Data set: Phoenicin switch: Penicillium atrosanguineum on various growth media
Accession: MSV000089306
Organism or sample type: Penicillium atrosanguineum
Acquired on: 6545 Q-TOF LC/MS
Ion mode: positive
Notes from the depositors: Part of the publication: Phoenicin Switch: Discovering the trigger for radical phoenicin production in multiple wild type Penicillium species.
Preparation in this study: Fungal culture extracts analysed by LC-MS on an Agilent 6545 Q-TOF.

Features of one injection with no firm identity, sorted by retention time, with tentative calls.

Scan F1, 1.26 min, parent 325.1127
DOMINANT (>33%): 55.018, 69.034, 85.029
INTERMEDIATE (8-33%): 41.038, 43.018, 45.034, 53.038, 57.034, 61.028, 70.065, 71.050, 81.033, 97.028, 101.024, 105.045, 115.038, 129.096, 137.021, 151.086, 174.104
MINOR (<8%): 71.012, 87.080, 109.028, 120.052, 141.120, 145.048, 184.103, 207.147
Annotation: Low-mass fragments fit 151.086 C8H11N2O+, 109.028 C6H5O2+, 105.045 C6H5N2+, 97.028 C5H5O2+, 87.080 C5H11O+, 85.029 C4H5O2+, 81.033 C5H5O+, 71.012 C3H3O2+, 70.065 C4H8N+, 61.028 C2H5O2+, 55.018 C3H3O+, 53.038 C4H5+, 45.034 C2H5O+, 43.018 C2H3O+.

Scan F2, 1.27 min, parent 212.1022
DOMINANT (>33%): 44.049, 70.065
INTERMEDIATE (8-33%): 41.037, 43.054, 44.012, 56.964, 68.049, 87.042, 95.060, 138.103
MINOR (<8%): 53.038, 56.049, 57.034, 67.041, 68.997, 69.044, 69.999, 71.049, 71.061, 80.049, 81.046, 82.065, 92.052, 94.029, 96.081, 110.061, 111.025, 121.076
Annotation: Tentative composition C9H14N3O3+. (p = 0.67).
Assigned peaks: 43.054: C3H7+; 44.012: CH2NO+; 44.049: C2H6N+; 53.038: C4H5+; 68.049: C4H6N+; 68.997: C3HO2+; 69.044: C3H5N2+; 70.065: C4H8N+; 71.049: C4H7O+; 80.049: C5H6N+; 95.060: C5H7N2+; 96.081: C6H10N+; 110.061: C6H8NO+; 121.076: C7H9N2+; 138.103: C7H12N3+

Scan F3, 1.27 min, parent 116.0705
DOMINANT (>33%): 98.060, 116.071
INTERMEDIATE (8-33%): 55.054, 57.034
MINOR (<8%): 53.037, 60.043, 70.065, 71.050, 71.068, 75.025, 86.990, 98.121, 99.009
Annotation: C5H10NO2+; most likely C5H9NO2 as [M+H]+. No structure assigned. A better scan would help confirm this. (p = 0.76).
Assigned peaks: 53.037: C4H5+; 55.054: C4H7+; 57.034: C3H5O+; 70.065: C4H8N+; 71.050: C4H7O+; 98.060: C5H8NO+; 116.071: C5H10NO2+ precursor

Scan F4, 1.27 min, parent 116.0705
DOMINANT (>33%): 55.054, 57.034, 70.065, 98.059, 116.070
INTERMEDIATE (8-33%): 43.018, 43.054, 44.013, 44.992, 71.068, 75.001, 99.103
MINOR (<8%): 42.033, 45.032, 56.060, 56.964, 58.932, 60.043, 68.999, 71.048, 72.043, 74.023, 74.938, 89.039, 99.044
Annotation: C5H10NO2+; most likely C5H9NO2 as [M+H]+. No structure assigned. (p = 0.85).
Assigned peaks: 43.018: C2H3O+; 43.054: C3H7+; 44.013: CH2NO+; 55.054: C4H7+; 57.034: C3H5O+; 70.065: C4H8N+; 71.048: C4H7O+; 74.023: C2H4NO2+; 98.059: C5H8NO+; 99.044: C5H7O2+; 116.070: C5H10NO2+ precursor

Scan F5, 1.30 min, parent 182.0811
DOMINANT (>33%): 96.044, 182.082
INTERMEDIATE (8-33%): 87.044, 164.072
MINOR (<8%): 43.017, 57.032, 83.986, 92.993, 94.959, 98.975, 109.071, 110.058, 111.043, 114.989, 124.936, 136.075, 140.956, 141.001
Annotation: C9H12NO3+; most likely C9H11NO3 as [M+H]+. No structure assigned. A better scan would help confirm this. (p = 0.83).
Assigned peaks: 43.017: C2H3O+; 87.044: C4H7O2+; 96.044: C5H6NO+; 111.043: C6H7O2+; 136.075: C8H10NO+; 182.082: C9H12NO3+ precursor

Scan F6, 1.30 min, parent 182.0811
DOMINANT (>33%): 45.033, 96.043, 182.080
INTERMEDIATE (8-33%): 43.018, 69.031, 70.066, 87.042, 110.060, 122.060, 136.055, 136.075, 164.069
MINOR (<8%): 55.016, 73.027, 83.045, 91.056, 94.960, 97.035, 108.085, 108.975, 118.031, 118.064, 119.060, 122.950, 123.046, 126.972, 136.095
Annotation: C9H12NO3+; most likely C9H11NO3 as [M+H]+. No structure assigned. (p = 0.86).
Assigned peaks: 43.018: C2H3O+; 45.033: C2H5O+; 70.066: C4H8N+; 96.043: C5H6NO+; 110.060: C6H8NO+; 122.060: C7H8NO+; 136.075: C8H10NO+; 164.069: C9H10NO2+; 182.080: C9H12NO3+ precursor

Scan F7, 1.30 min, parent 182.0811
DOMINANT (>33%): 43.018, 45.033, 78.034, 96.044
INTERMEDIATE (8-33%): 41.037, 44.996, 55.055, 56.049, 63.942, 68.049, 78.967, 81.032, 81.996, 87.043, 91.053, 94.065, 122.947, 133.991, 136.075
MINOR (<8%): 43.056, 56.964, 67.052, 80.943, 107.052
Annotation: Tentative composition C9H12NO3+. (p = 0.60).
Chance of each structure for C9H12NO3 [M]+: O=C(O)CCC[n+]1cccc(O)c1 (in silico): 0.18; other: 0.82
Assigned peaks: 43.018: C2H3O+; 44.996: CHO2+; 45.033: C2H5O+; 55.055: C4H7+; 56.049: C3H6N+; 68.049: C4H6N+; 78.034: C5H4N+; 81.032: C5H5O+; 94.065: C6H8N+; 96.044: C5H6NO+; 136.075: C8H10NO+

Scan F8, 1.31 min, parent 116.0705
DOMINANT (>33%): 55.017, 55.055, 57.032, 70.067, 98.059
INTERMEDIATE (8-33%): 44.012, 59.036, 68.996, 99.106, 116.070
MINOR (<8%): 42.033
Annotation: C5H10NO2+; most likely C5H9NO2 as [M+H]+. No structure assigned. (p = 0.85).
Assigned peaks: 42.033: C2H4N+; 44.012: CH2NO+; 55.017: C3H3O+; 55.055: C4H7+; 98.059: C5H8NO+; 116.070: C5H10NO2+ precursor

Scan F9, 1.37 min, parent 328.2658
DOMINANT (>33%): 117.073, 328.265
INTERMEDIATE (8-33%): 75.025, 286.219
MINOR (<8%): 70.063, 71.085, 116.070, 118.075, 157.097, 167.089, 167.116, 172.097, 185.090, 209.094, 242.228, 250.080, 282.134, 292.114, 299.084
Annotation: Neutral losses: C3H6 to 286.219. Tentative formulas, best first: C19H38NOS+ (score 0.28, explains 44%).

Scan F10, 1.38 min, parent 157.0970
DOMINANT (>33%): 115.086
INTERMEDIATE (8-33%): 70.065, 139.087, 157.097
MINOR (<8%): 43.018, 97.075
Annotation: C7H13N2O2+; most likely C7H12N2O2 as [M+H]+. No structure assigned. (p = 0.84).
Chance of each structure for C7H12N2O2 [M+H]+: CC(=O)NC1CCCNC1=O: 0.33; other: 0.67
Assigned peaks: 70.065: C4H8N+; 115.086: C5H11N2O+; 139.087: C7H11N2O+; 157.097: C7H13N2O2+ precursor

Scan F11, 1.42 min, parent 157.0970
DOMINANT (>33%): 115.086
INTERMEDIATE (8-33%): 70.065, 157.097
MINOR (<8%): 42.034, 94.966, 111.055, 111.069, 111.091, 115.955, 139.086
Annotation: C7H13N2O2+; most likely C7H12N2O2 as [M+H]+. No structure assigned. (p = 0.84).
Chance of each structure for C7H12N2O2 [M+H]+: CC(=O)NC1CCCNC1=O: 0.33; other: 0.67
Assigned peaks: 70.065: C4H8N+; 115.086: C5H11N2O+; 157.097: C7H13N2O2+ precursor

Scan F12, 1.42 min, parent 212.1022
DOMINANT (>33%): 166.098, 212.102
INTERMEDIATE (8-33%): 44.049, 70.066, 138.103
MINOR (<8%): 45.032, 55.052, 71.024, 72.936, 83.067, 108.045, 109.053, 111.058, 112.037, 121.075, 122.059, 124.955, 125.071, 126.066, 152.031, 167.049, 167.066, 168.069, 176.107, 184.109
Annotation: C9H14N3O3+; most likely C9H13N3O3 as [M+H]+. No structure assigned. A better scan would help confirm this. (p = 0.78).
Assigned peaks: 44.049: C2H6N+; 70.066: C4H8N+; 138.103: C7H12N3+; 166.098: C8H12N3O+; 212.102: C9H14N3O3+ precursor

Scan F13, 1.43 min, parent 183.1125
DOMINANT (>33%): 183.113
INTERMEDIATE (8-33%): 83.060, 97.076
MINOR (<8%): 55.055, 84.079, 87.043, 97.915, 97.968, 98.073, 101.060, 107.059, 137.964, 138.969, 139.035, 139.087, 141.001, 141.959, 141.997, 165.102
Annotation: Tentative composition C9H15N2O2+. (p = 0.66).
Chance of each structure for C9H14N2O2 [M+H]+: 4-(4,5-dimethylimidazol-1-yl)butanoic acid, Cc1ncn(CCCC(=O)O)c1C: 0.13; other: 0.87
Assigned peaks: 55.055: C4H7+; 83.060: C4H7N2+; 87.043: C4H7O2+; 97.076: C5H9N2+; 101.060: C5H9O2+; 107.059: C6H7N2+; 139.087: C7H11N2O+; 165.102: C9H13N2O+; 183.113: C9H15N2O2+ precursor

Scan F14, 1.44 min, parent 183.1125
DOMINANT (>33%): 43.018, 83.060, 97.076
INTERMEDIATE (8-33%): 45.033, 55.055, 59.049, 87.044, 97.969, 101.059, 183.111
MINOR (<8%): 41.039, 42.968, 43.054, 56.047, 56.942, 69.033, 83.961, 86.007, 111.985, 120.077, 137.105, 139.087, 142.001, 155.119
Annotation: Tentative composition C9H15N2O2+. (p = 0.83).
Assigned peaks: 43.018: C2H3O+; 43.054: C3H7+; 45.033: C2H5O+; 55.055: C4H7+; 59.049: C3H7O+; 83.060: C4H7N2+; 87.044: C4H7O2+; 97.076: C5H9N2+; 101.059: C5H9O2+; 183.111: C9H15N2O2+ precursor

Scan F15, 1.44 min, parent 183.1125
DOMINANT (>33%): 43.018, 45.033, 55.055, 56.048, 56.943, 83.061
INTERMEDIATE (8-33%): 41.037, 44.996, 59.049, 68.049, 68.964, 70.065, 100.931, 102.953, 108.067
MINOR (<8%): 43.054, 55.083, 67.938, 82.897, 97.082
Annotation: Tentative composition C9H15N2O2+. A better scan would help confirm this. (p = 0.82).
Assigned peaks: 43.018: C2H3O+; 43.054: C3H7+; 44.996: CHO2+; 45.033: C2H5O+; 55.055: C4H7+; 59.049: C3H7O+; 68.049: C4H6N+; 70.065: C4H8N+; 83.061: C4H7N2+

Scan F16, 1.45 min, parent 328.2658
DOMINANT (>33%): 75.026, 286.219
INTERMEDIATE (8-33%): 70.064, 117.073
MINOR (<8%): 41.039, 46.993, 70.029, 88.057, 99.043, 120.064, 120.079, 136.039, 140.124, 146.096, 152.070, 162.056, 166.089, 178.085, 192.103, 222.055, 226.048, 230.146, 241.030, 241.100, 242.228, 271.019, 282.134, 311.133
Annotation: Neutral losses: C3H6 to 286.219. Tentative formulas, best first: C19H38NOS+ (score 0.16, explains 42%).

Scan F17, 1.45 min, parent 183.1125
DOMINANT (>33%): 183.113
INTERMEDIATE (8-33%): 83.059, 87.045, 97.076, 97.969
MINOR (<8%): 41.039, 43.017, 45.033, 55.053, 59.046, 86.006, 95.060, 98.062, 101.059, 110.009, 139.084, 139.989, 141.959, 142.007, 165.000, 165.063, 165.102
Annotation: Composition C9H15N2O2+; not identified further. A better scan would help confirm this. (p = 0.95).
Assigned peaks: 41.039: C3H5+; 83.059: C4H7N2+; 87.045: C4H7O2+; 97.076: C5H9N2+; 101.059: C5H9O2+; 183.113: C9H15N2O2+ precursor

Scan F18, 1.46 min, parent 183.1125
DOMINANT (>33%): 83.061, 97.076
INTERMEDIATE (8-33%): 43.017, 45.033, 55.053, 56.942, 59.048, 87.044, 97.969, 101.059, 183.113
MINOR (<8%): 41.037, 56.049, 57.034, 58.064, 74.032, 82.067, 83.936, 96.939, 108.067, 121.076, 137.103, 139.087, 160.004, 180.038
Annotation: Tentative composition C9H15N2O2+. (p = 0.83).
Assigned peaks: 43.017: C2H3O+; 45.033: C2H5O+; 58.064: C3H8N+; 59.048: C3H7O+; 83.061: C4H7N2+; 87.044: C4H7O2+; 97.076: C5H9N2+; 101.059: C5H9O2+; 183.113: C9H15N2O2+ precursor

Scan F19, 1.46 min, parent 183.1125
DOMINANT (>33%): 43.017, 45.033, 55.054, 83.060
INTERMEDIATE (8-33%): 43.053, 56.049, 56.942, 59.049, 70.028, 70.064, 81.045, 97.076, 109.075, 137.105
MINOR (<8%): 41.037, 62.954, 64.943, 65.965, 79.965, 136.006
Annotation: Tentative composition C9H15N2O2+. (p = 0.58).
Chance of each structure: C[n+]1ccn(CCCCC(=O)O)c1 as [M]+ (in silico): 0.09; 4-(2,3-dimethylimidazol-3-ium-1-yl)butanoate, Cc1n(CCCC(=O)[O-])cc[n+]1C as [M]+: 0.05; other: 0.86
Assigned peaks: 43.017: C2H3O+; 45.033: C2H5O+; 55.054: C4H7+; 56.049: C3H6N+; 59.049: C3H7O+; 70.028: C3H4NO+; 81.045: C4H5N2+; 83.060: C4H7N2+; 97.076: C5H9N2+
